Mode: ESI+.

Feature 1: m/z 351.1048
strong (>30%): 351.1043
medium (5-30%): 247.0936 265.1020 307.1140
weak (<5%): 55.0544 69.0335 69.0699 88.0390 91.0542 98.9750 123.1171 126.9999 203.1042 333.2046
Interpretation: Ion formula probably C15H20NaO8+. CE 27.5.
Assigned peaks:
m/z 55.0544 C4H7+
m/z 69.0335 C4H5O+
m/z 69.0699 C5H9+
m/z 91.0542 C7H7+
m/z 123.1171 C9H15+
m/z 126.9999 C3H4NaO4+
m/z 203.1042 C11H16NaO2+
m/z 247.0936 C12H16NaO4+
m/z 307.1140 C14H20NaO6+ loss of CO2
m/z 351.1043 C15H20NaO8+ precursor

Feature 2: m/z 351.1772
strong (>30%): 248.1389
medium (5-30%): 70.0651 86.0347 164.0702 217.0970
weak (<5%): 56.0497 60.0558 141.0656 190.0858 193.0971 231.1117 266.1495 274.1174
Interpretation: Low-mass fragments fit 70.0651 C4H8N+. CE 27.5.

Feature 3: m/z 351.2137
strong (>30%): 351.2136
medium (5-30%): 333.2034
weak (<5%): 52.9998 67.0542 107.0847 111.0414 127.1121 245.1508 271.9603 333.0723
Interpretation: C18H32NaO5+; most likely C18H32O5 as [M+Na]+. No structure assigned. CE 27.5.
Assigned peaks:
m/z 52.9998 CH2NaO+
m/z 67.0542 C5H7+
m/z 107.0847 C8H11+
m/z 111.0414 C4H8NaO2+
m/z 127.1121 C8H15O+
m/z 245.1508 C14H22NaO2+
m/z 333.2034 C18H30NaO4+ loss of H2O
m/z 351.2136 C18H32NaO5+ precursor

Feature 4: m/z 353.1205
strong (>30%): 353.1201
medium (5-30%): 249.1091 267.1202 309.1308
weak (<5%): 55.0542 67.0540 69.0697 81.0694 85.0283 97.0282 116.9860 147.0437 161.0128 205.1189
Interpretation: Ion formula probably C15H22NaO8+. CE 27.5.
Assigned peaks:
m/z 55.0542 C4H7+
m/z 67.0540 C5H7+
m/z 69.0697 C5H9+
m/z 81.0694 C6H9+
m/z 85.0283 C4H5O2+
m/z 97.0282 C5H5O2+
m/z 147.0437 C9H7O2+
m/z 205.1189 C11H18NaO2+
m/z 249.1091 C12H18NaO4+
m/z 267.1202 C12H20NaO5+ loss of C3H2O3
m/z 309.1308 C14H22NaO6+ loss of CO2
m/z 353.1201 C15H22NaO8+ precursor

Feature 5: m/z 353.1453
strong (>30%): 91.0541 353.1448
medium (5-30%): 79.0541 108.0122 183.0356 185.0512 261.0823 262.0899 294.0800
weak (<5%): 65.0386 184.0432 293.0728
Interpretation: [M]+ of C25H22P: Benzyltriphenylphosphonium, c1ccc(C[P+](c2ccccc2)(c2ccccc2)c2ccccc2)cc1. CE 27.5.

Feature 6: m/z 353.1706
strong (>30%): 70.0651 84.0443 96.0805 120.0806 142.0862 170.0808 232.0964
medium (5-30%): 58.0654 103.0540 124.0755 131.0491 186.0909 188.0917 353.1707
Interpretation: C17H25N2O6+; most likely C17H24N2O6 as [M+H]+. No structure assigned. CE 27.5.
Assigned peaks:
m/z 58.0654 C3H8N+
m/z 70.0651 C4H8N+
m/z 84.0443 C4H6NO+
m/z 96.0805 C6H10N+
m/z 103.0540 C8H7+
m/z 120.0806 C8H10N+
m/z 124.0755 C7H10NO+
m/z 131.0491 C9H7O+
m/z 142.0862 C7H12NO2+
m/z 170.0808 C8H12NO3+
m/z 186.0909 C12H12NO+
m/z 188.0917 C8H14NO4+
m/z 232.0964 C13H14NO3+
m/z 353.1707 C17H25N2O6+ precursor

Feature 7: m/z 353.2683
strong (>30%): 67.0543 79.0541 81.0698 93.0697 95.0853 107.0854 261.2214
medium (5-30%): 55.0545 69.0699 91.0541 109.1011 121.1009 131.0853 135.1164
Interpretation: Tentatively the lipid MG 18:3 (C21H36O4, [M+H]+). CE 27.5.
Assigned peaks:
m/z 55.0545 C4H7+
m/z 67.0543 C5H7+
m/z 69.0699 C5H9+
m/z 79.0541 C6H7+
m/z 81.0698 C6H9+
m/z 91.0541 C7H7+
m/z 93.0697 C7H9+
m/z 95.0853 C7H11+
m/z 107.0854 C8H11+
m/z 109.1011 C8H13+
m/z 121.1009 C9H13+
m/z 131.0853 C10H11+
m/z 135.1164 C10H15+
m/z 261.2214 C18H29O+ loss of C3H8O3

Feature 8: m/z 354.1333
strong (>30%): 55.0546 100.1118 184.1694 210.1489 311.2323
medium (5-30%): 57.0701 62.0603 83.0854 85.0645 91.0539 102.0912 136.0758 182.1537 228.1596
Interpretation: Low-mass fragments fit 136.0758 C8H10NO+, 102.0912 C5H12NO+, 100.1118 C6H14N+, 91.0539 C7H7+, 85.0645 C5H9O+, 83.0854 C6H11+, 62.0603 C2H8NO+, 57.0701 C4H9+, 55.0546 C4H7+. Possible markers: 136.0758 (tyrosine immonium). CE 27.5.

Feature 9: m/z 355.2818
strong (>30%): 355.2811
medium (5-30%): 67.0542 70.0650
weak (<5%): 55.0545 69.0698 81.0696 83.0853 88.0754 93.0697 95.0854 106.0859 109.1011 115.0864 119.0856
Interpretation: Tentative formulas, best first: C17H35N6O2+, score 0.15. Low-mass fragments fit 119.0856 C9H11+, 115.0864 C5H11N2O+, 109.1011 C8H13+, 106.0859 C4H12NO2+, 95.0854 C7H11+, 93.0697 C7H9+, 88.0754 C4H10NO+, 83.0853 C6H11+, 81.0696 C6H9+, 70.0650 C4H8N+, 69.0698 C5H9+, 67.0542 C5H7+, 55.0545 C4H7+. Possible markers: 70.0650 (proline immonium). CE 27.5.

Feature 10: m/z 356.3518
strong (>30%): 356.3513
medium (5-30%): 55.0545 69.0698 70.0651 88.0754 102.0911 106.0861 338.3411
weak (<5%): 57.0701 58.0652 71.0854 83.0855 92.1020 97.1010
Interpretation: [M+H]+ of C22H45NO2; probably n-oleyldiethanolamine, CCCCCCCCC=CCCCCCCCCN(CCO)CCO or a near isomer. CE 27.5.
Assigned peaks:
m/z 55.0545 C4H7+
m/z 57.0701 C4H9+
m/z 58.0652 C3H8N+
m/z 69.0698 C5H9+
m/z 70.0651 C4H8N+
m/z 83.0855 C6H11+
m/z 88.0754 C4H10NO+
m/z 97.1010 C7H13+
m/z 102.0911 C5H12NO+
m/z 106.0861 C4H12NO2+
m/z 338.3411 C22H44NO+ loss of H2O
m/z 356.3513 C22H46NO2+ precursor
Possible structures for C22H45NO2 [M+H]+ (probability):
0.72 n-oleyldiethanolamine, CCCCCCCCC=CCCCCCCCCN(CCO)CCO
0.28 not listed

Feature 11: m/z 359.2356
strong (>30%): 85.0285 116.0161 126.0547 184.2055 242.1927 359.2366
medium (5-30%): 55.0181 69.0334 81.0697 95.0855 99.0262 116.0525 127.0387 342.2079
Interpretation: Tentative formulas, best first: C18H35N2O3S+, score 0.87. If right, neutral C18H34N2O3S, [M+H]+. If C18H35N2O3S+: fragment formulas: 342.2079 C18H32NO3S+, 242.1927 C14H28NS+, 184.2055 C12H26N+, 127.0387 C6H7O3+, 126.0547 C6H8NO2+, 116.0525 C5H10NS+, 116.0161 C4H6NOS+, 99.0262 C5H7S+, 95.0855 C7H11+, 85.0285 C4H5O2+, 81.0697 C6H9+, 69.0334 C4H5O+, 55.0181 C3H3O+. Mass differences fit NH3 to 342.2079. CE 27.5.

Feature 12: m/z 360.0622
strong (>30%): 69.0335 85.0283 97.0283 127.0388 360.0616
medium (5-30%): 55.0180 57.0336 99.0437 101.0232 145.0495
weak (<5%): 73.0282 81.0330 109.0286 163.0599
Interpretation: Low-mass fragments fit 145.0495 C6H9O4+, 127.0388 C6H7O3+, 101.0232 C4H5O3+, 99.0437 C5H7O2+, 97.0283 C5H5O2+, 85.0283 C4H5O2+, 73.0282 C3H5O2+, 69.0335 C4H5O+, 57.0336 C3H5O+, 55.0180 C3H3O+. CE 27.5.

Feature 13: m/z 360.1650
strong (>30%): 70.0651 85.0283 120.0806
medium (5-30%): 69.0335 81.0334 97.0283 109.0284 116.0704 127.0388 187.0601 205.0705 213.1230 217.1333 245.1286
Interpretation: Ion formula probably C16H26NO8+. CE 27.5.
Assigned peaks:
m/z 69.0335 C4H5O+
m/z 81.0334 C5H5O+
m/z 85.0283 C4H5O2+
m/z 97.0283 C5H5O2+
m/z 109.0284 C6H5O2+
m/z 127.0388 C6H7O3+
m/z 187.0601 C8H11O5+
m/z 205.0705 C8H13O6+

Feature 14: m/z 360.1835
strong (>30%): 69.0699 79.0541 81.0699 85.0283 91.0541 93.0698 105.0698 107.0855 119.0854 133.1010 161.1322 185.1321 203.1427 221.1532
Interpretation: C17H30NO5S+; most likely C17H29NO5S as [M+H]+. No structure assigned. CE 27.5.
Assigned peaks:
m/z 69.0699 C5H9+
m/z 79.0541 C6H7+
m/z 81.0699 C6H9+
m/z 85.0283 C4H5O2+
m/z 91.0541 C7H7+
m/z 93.0698 C7H9+
m/z 105.0698 C8H9+
m/z 107.0855 C8H11+
m/z 119.0854 C9H11+
m/z 133.1010 C10H13+
m/z 161.1322 C12H17+
m/z 185.1321 C14H17+
m/z 203.1427 C14H19O+
m/z 221.1532 C14H21O2+

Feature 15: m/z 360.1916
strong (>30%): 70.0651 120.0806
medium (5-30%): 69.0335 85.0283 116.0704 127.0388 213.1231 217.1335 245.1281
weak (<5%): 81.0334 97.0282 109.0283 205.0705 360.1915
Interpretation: [M+H]+ of C19H25N3O4; probably Phe-Pro-Pro, NC(Cc1ccccc1)C(=O)N1CCCC1C(=O)N1CCCC1C(=O)O or a near isomer. Class: Polypeptides. CE 27.5.
Assigned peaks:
m/z 69.0335 C4H5O+
m/z 70.0651 C4H8N+
m/z 81.0334 C5H5O+
m/z 85.0283 C4H5O2+
m/z 97.0282 C5H5O2+
m/z 109.0283 C6H5O2+
m/z 116.0704 C5H10NO2+
m/z 120.0806 C8H10N+
m/z 127.0388 C6H7O3+
m/z 213.1231 C10H17N2O3+
m/z 217.1335 C13H17N2O+
m/z 245.1281 C14H17N2O2+
m/z 360.1915 C19H26N3O4+ precursor
Possible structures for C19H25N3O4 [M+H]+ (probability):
0.71 Phe-Pro-Pro, NC(Cc1ccccc1)C(=O)N1CCCC1C(=O)N1CCCC1C(=O)O
0.29 not listed

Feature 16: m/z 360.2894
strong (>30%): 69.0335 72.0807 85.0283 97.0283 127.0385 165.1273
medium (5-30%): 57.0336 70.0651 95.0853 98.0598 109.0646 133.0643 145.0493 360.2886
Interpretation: Low-mass fragments fit 165.1273 C11H17O+, 127.0385 C6H7O3+, 109.0646 C7H9O+, 98.0598 C5H8NO+, 97.0283 C5H5O2+, 95.0853 C7H11+, 85.0283 C4H5O2+, 72.0807 C4H10N+, 70.0651 C4H8N+, 69.0335 C4H5O+, 57.0336 C3H5O+. Possible markers: 70.0651 (proline immonium). CE 27.5.

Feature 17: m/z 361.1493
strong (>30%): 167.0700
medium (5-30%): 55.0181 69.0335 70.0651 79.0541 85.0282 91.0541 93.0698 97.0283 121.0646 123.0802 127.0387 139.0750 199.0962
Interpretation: Mass differences fit C6H10O5 to 199.0962. Low-mass fragments fit 127.0387 C6H7O3+, 123.0802 C8H11O+, 121.0646 C8H9O+, 97.0283 C5H5O2+, 93.0698 C7H9+, 91.0541 C7H7+, 85.0282 C4H5O2+, 79.0541 C6H7+, 70.0651 C4H8N+, 69.0335 C4H5O+, 55.0181 C3H3O+. CE 27.5.

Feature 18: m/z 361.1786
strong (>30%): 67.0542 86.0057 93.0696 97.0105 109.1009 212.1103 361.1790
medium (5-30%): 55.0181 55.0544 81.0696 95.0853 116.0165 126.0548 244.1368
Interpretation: Tentative formulas, best first: C16H29N2O5S+, score 0.90. If right, neutral C16H28N2O5S, [M+H]+. If C16H29N2O5S+: fragment formulas: 244.1368 C12H22NO2S+, 212.1103 C11H18NOS+, 126.0548 C6H8NO2+, 116.0165 C4H6NOS+, 109.1009 C8H13+, 97.0105 C5H5S+, 95.0853 C7H11+, 93.0696 C7H9+, 86.0057 C3H4NS+, 81.0696 C6H9+, 67.0542 C5H7+, 55.0544 C4H7+, 55.0181 C3H3O+. CE 27.5.

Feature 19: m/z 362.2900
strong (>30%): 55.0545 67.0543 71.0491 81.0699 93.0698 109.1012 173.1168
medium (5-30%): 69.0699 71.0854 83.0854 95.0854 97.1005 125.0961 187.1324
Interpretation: Tentatively the lipid FA 19:1;O3 (C19H36O5, [M+NH4]+). CE 27.5.
Assigned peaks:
m/z 55.0545 C4H7+
m/z 67.0543 C5H7+
m/z 69.0699 C5H9+
m/z 71.0491 C4H7O+
m/z 71.0854 C5H11+
m/z 81.0699 C6H9+
m/z 83.0854 C6H11+
m/z 93.0698 C7H9+
m/z 95.0854 C7H11+
m/z 97.1005 C7H13+
m/z 109.1012 C8H13+
m/z 125.0961 C8H13O+
m/z 173.1168 C9H17O3+
m/z 187.1324 C10H19O3+

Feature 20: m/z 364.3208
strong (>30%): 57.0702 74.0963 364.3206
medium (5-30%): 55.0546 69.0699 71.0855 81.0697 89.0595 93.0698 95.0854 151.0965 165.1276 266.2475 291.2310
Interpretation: Tentatively the lipid FA 19:3;O amide of isobutylamine (C23H41NO2, [M+H]+). CE 27.5.
Assigned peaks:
m/z 55.0546 C4H7+
m/z 57.0702 C4H9+
m/z 69.0699 C5H9+
m/z 71.0855 C5H11+
m/z 74.0963 C4H12N+
m/z 81.0697 C6H9+
m/z 93.0698 C7H9+
m/z 95.0854 C7H11+
m/z 165.1276 C11H17O+
m/z 266.2475 C17H32NO+ loss of C6H10O
m/z 291.2310 C19H31O2+ loss of C4H11N
m/z 364.3206 C23H42NO2+ precursor

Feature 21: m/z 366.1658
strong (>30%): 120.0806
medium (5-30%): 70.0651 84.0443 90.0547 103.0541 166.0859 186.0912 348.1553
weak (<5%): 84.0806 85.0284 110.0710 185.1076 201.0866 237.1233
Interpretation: [M+H]+ of C17H23N3O6; a weak lead is Glu-Ala-Phe, CC(NC(=O)C(N)CCC(=O)O)C(=O)NC(Cc1ccccc1)C(=O)O or something close to it. CE 27.5.
Assigned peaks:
m/z 70.0651 C4H8N+
m/z 84.0443 C4H6NO+
m/z 85.0284 C4H5O2+
m/z 90.0547 C3H8NO2+
m/z 103.0541 C8H7+
m/z 120.0806 C8H10N+
m/z 166.0859 C9H12NO2+
m/z 186.0912 C12H12NO+
m/z 348.1553 C17H22N3O5+ loss of H2O
Possible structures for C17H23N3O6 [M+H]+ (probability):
0.08 Glu-Phe-Ala, CC(NC(=O)C(Cc1ccccc1)NC(=O)C(N)CCC(=O)O)C(=O)O
0.06 Glu-Ala-Phe, CC(NC(=O)C(N)CCC(=O)O)C(=O)NC(Cc1ccccc1)C(=O)O
0.86 not listed

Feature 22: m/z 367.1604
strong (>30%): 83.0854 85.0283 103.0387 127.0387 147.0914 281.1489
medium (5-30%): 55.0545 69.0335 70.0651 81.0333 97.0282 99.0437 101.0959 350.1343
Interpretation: Tentative formulas, best first: C16H23N4O6+, score 0.62. If right, neutral C16H22N4O6, [M+H]+. If C16H23N4O6+: fragments: 350.1343 C16H20N3O6+, 281.1489 C14H21N2O4+, 147.0914 C9H11N2+, 127.0387 C6H7O3+, 103.0387 C4H7O3+, 101.0959 C6H13O+, 99.0437 C5H7O2+, 97.0282 C5H5O2+, 85.0283 C4H5O2+, 83.0854 C6H11+, 81.0333 C5H5O+, 70.0651 C4H8N+, 69.0335 C4H5O+, 55.0545 C4H7+. Mass differences fit NH3 to 350.1343. CE 27.5.

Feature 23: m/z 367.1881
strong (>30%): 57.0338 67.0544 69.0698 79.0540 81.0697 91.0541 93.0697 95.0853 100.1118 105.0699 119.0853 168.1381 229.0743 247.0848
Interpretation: Low-mass fragments fit 168.1381 C10H18NO+, 119.0853 C9H11+, 105.0699 C8H9+, 100.1118 C6H14N+, 95.0853 C7H11+, 93.0697 C7H9+, 91.0541 C7H7+, 81.0697 C6H9+, 79.0540 C6H7+, 69.0698 C5H9+, 67.0544 C5H7+, 57.0338 C3H5O+. Possible markers: 91.0541 (benzyl or tropylium). CE 27.5.

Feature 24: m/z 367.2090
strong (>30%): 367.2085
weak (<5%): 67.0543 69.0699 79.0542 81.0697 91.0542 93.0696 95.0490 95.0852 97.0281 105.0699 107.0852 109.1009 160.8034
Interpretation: Ion formula probably C18H32NaO6+. The call may need more than this one scan. CE 27.5.
Assigned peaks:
m/z 67.0543 C5H7+
m/z 69.0699 C5H9+
m/z 79.0542 C6H7+
m/z 81.0697 C6H9+
m/z 91.0542 C7H7+
m/z 93.0696 C7H9+
m/z 95.0490 C6H7O+
m/z 95.0852 C7H11+
m/z 97.0281 C5H5O2+
m/z 105.0699 C8H9+
m/z 107.0852 C8H11+
m/z 109.1009 C8H13+
m/z 367.2085 C18H32NaO6+ precursor

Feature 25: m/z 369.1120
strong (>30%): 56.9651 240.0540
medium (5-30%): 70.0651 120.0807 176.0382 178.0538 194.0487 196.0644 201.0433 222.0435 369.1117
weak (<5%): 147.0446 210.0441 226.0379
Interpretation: Low-mass fragments fit 120.0807 C8H10N+, 70.0651 C4H8N+. Possible markers: 120.0807 (phenylalanine immonium). CE 27.5.

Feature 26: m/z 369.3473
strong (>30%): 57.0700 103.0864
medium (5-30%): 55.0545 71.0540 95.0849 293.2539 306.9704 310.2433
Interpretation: C22H45N2O2+; most likely C22H44N2O2 as [M+H]+. No structure assigned. CE 27.5.
Assigned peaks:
m/z 55.0545 C4H7+
m/z 57.0700 C4H9+
m/z 95.0849 C7H11+
m/z 103.0864 C4H11N2O+

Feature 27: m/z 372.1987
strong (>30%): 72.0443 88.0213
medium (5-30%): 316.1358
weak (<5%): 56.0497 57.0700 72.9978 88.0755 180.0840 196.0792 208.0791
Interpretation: C22H30NO2S+; most likely C22H29NO2S as [M+H]+. No structure assigned. CE 27.5.
Assigned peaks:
m/z 72.0443 C3H6NO+
m/z 88.0213 C3H6NS+
m/z 88.0755 C4H10NO+
m/z 316.1358 C18H22NO2S+ loss of C4H8

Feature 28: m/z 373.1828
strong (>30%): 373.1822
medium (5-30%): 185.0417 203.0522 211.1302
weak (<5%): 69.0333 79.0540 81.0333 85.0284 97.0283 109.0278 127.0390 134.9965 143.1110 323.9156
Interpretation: Ion formula probably C16H30NaO8+. CE 27.5.
Assigned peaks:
m/z 69.0333 C4H5O+
m/z 79.0540 C6H7+
m/z 81.0333 C5H5O+
m/z 85.0284 C4H5O2+
m/z 97.0283 C5H5O2+
m/z 109.0278 C6H5O2+
m/z 127.0390 C6H7O3+
m/z 185.0417 C6H10NaO5+
m/z 203.0522 C6H12NaO6+
m/z 211.1302 C10H20NaO3+
m/z 373.1822 C16H30NaO8+ precursor

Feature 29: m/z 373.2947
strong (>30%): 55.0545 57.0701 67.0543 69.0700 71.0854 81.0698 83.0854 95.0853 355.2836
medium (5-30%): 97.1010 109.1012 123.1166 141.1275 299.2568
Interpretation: Mass differences fit H2O to 355.2836. Low-mass fragments fit 141.1275 C9H17O+, 123.1166 C9H15+, 109.1012 C8H13+, 97.1010 C7H13+, 95.0853 C7H11+, 83.0854 C6H11+, 81.0698 C6H9+, 71.0854 C5H11+, 69.0700 C5H9+, 67.0543 C5H7+, 57.0701 C4H9+, 55.0545 C4H7+. CE 27.5.

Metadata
Species named by the depositors: Glycine max
Mass spectrometer: Q Exactive
Project: Reference metabolome of Glycine max, several tissues, redundant spectra removed
